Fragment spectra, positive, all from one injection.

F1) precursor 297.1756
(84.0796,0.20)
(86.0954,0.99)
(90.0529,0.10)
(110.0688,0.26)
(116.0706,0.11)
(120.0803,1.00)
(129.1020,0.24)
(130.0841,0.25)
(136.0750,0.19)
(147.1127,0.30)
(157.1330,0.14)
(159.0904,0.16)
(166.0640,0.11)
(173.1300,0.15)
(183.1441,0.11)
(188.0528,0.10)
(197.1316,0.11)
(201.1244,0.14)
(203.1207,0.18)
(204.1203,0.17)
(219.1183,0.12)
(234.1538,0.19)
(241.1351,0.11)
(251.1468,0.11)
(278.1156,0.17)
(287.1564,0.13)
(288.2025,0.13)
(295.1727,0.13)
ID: Small ions: 147.1127 C6H15N2O2+, 120.0803 C8H10N+, 116.0706 C5H10NO2+. Commonly read as 120.0803 (phenylalanine immonium), though other structures fit. RT = 139 s

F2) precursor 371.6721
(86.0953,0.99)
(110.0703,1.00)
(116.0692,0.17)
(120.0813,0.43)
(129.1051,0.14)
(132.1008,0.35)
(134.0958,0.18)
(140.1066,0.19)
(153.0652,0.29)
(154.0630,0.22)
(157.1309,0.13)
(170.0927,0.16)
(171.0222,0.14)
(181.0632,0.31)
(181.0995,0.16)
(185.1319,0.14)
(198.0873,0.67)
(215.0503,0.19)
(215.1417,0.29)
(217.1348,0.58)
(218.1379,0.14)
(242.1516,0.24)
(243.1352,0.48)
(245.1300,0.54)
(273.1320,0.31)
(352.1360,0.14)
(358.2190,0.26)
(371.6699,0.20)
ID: Small ions: 134.0958 C9H12N+, 120.0813 C8H10N+. Commonly read as 120.0813 (phenylalanine immonium), though other structures fit. RT = 165 s

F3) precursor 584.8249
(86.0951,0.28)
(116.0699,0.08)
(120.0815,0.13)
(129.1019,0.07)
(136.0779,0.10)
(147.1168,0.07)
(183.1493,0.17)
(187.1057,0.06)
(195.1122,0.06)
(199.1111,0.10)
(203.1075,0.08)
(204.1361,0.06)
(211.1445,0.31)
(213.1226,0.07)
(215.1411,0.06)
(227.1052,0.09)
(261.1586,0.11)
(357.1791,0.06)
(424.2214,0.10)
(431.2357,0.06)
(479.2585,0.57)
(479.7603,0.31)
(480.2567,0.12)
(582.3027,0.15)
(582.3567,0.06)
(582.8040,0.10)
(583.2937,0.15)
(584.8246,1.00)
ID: Small ions: 147.1168 C11H15+, 120.0815 C8H10N+, 116.0699 C5H10NO2+. Commonly read as 120.0815 (phenylalanine immonium), though other structures fit. RT = 181 s

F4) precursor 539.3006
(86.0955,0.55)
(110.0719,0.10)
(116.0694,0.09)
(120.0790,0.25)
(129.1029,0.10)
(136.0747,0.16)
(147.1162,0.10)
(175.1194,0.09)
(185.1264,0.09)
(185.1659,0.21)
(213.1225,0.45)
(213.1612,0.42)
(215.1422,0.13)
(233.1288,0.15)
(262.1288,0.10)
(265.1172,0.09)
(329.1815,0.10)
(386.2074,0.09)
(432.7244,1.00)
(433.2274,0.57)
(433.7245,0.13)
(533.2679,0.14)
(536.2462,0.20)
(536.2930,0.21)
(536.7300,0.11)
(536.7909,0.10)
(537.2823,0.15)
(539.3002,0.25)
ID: Small ions: 147.1162 C11H15+, 129.1029 C6H13N2O+, 86.0955 C5H12N+. Commonly read as 86.0955 (leucine or isoleucine immonium), though other structures fit. RT = 189 s

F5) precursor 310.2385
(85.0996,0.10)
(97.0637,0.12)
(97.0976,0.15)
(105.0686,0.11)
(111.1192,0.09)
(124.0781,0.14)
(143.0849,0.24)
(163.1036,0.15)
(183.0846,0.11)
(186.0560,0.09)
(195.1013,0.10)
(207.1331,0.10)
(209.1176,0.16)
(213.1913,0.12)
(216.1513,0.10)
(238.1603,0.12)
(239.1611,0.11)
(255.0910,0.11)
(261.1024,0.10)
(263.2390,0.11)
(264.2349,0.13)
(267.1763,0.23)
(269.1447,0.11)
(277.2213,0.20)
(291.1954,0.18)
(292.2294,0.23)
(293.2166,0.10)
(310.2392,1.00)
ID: Composition C18H32NO3+; not identified further. RT = 244 s

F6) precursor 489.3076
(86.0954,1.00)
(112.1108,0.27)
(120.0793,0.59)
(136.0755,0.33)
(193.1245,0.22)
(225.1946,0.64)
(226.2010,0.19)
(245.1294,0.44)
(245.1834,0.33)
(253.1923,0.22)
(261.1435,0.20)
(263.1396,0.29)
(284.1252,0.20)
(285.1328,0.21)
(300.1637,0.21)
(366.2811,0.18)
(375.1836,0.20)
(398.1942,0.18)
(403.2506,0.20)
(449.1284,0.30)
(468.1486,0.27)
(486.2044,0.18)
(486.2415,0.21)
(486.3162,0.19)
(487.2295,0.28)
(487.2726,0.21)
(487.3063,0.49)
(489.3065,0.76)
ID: Best ion formula, uncertain: C26H41N4O5+. This scan alone may not settle the call. RT = 246 s

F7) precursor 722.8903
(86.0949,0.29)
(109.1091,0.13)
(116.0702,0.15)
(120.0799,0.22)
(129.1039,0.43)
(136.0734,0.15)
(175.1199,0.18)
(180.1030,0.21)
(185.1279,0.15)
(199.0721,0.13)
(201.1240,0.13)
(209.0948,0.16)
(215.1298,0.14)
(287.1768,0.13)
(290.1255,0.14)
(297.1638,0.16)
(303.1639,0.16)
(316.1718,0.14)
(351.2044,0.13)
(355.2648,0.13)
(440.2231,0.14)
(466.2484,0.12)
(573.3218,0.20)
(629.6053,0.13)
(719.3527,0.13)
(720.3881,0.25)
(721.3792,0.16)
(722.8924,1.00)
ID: Small ions: 120.0799 C8H10N+, 116.0702 C5H10NO2+. Commonly read as 120.0799 (phenylalanine immonium), though other structures fit. RT = 284 s

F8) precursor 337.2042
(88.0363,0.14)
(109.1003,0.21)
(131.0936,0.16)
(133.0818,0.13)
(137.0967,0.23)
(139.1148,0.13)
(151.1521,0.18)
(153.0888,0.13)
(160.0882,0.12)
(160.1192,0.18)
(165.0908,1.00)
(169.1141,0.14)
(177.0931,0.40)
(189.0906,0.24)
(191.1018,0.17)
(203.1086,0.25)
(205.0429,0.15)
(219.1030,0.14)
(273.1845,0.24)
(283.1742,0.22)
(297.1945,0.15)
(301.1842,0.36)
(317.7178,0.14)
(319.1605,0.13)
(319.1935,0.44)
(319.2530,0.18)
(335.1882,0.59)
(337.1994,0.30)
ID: Mass differences fit H2O to 319.1935. Small ions: 137.0967 C9H13O+, 109.1003 C8H13+. RT = 335 s

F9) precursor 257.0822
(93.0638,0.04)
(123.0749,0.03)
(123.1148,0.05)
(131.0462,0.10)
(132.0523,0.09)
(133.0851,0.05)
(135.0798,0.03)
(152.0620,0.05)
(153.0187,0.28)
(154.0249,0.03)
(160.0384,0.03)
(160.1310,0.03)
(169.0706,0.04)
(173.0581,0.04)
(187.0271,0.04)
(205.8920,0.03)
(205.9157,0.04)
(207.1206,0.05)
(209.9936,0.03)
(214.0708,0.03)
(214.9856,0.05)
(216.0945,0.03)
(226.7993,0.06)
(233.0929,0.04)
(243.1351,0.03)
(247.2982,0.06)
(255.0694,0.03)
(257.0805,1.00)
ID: Tentatively Pinocembrin, O=C1CC(c2ccccc2)Oc2cc(O)cc(O)c21 or a related isomer (C15H12O4, [M+H]+). RT = 337 s

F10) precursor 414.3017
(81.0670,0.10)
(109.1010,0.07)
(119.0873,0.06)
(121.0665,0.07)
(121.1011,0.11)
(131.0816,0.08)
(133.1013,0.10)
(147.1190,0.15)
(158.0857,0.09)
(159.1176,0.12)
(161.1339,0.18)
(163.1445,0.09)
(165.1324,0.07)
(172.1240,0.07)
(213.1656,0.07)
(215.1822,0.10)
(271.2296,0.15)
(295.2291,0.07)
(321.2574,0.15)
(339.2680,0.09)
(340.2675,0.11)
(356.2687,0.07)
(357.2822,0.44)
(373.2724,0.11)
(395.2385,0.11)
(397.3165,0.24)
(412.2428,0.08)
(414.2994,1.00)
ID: Best ion formula, uncertain: C26H40NO3+. May be an in-source fragment. RT = 357 s

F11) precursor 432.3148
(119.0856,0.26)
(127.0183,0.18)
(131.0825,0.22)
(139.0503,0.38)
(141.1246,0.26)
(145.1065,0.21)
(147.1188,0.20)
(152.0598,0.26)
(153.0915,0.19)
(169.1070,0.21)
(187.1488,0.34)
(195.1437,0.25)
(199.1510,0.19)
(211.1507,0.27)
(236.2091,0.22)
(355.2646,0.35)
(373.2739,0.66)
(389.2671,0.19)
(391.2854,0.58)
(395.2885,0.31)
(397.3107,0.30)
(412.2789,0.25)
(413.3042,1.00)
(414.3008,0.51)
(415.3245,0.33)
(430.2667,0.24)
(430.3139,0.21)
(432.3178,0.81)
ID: Small ions: 139.0503 C6H7N2O2+, 119.0856 C9H11+. RT = 360 s

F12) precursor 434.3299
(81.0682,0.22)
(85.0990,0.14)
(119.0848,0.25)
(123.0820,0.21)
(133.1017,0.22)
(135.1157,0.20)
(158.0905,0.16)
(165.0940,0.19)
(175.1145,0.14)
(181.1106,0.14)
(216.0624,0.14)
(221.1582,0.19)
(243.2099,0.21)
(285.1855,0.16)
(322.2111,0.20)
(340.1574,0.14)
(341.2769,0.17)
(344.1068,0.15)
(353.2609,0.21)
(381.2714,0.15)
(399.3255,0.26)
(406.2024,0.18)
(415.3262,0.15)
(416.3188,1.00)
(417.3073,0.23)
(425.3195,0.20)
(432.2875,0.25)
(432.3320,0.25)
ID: Mass differences fit H2O to 416.3188. Small ions: 133.1017 C10H13+, 119.0848 C9H11+. RT = 421 s

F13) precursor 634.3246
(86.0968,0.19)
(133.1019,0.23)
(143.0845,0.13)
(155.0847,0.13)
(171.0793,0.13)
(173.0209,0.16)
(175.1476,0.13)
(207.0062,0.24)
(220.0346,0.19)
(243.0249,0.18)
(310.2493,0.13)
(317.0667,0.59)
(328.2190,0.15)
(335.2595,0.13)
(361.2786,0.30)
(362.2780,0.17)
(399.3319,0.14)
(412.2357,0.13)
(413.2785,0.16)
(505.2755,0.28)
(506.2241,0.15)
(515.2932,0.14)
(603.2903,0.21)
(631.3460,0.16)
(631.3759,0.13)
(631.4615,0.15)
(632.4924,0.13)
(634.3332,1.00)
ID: Small ions: 155.0847 C12H11+, 133.1019 C10H13+, 86.0968 C5H12N+. Commonly read as 86.0968 (leucine or isoleucine immonium), though other structures fit. RT = 425 s

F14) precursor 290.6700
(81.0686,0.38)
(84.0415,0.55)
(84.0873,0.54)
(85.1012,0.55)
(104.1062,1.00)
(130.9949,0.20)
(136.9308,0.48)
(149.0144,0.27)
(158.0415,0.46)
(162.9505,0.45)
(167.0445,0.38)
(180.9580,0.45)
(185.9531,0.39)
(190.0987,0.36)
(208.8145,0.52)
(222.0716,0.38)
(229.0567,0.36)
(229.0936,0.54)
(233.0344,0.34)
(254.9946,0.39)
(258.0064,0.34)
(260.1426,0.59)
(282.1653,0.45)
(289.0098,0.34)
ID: Small ions: 85.1012 C6H13+. RT = 508 s

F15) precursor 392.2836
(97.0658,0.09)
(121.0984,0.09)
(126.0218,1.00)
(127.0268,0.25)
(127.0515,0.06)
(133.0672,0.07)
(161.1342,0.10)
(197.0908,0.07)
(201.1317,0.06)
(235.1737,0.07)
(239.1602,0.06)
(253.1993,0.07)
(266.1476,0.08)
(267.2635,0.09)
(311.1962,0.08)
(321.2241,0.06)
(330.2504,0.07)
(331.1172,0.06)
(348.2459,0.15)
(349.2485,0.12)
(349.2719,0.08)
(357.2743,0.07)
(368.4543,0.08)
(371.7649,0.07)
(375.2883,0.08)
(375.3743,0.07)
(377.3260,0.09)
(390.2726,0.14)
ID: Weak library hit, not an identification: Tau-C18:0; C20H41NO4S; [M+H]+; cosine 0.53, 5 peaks. RT = 537 s

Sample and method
Organism: Mus musculus
Instrument: maXis
Material: feces
Method: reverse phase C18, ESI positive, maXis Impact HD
Health: obese no IgA
Time: 11 months
Genotype: Iga knockout
Extract: ethanol-water (9:1)
Antibiotics: none
Treatment: high-fat diet
Strain: C57Bl/6
Project: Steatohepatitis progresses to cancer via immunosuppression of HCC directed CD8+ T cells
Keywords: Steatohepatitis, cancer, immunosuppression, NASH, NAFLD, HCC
